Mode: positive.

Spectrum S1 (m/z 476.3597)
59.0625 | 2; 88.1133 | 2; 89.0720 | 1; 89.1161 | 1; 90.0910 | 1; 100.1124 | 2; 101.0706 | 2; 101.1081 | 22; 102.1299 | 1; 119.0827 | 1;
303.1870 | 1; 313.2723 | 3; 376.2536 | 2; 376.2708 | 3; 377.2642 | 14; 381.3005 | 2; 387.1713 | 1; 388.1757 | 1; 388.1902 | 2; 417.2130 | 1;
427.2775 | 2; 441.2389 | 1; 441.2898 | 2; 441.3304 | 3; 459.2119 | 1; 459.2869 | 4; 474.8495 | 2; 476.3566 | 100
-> Small ions: 101.1081 C5H13N2+, 101.0706 C4H9N2O+, 100.1124 C6H14N+. Formula: undetermined. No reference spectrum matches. RT = 0.6 min

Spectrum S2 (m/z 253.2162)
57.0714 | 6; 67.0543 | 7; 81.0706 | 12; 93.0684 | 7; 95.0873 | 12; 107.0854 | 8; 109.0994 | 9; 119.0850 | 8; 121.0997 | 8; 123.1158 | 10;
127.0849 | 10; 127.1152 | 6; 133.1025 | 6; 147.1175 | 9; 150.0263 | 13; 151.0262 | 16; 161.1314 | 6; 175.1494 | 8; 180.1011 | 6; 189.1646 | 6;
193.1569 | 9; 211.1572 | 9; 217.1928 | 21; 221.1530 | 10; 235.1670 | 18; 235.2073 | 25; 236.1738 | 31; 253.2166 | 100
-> Ion formula probably C16H29O2+. Another ion of the same compound would help confirm this. RT = 0.8 min

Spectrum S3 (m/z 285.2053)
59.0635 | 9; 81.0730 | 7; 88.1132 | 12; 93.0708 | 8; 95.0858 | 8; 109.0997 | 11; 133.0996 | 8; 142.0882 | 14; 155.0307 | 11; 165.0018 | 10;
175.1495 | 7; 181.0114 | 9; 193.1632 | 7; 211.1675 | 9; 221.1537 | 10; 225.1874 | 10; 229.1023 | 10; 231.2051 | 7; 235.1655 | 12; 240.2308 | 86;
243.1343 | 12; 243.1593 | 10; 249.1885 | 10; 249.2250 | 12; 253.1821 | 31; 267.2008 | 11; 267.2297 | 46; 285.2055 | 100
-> Ion formula probably C16H29O4+. RT = 0.8 min

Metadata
Source: Mus musculus
This injection: method: QTOF positive mode; material: macrophages; genotype: wild type; treatment: adipocyte conditioned medium, BSA
Dataset: Metabolomics Workbench ST000684 - GNPS - Effect of fatty acids on macrophage (wild type versus knockout) lipid levels
Tags: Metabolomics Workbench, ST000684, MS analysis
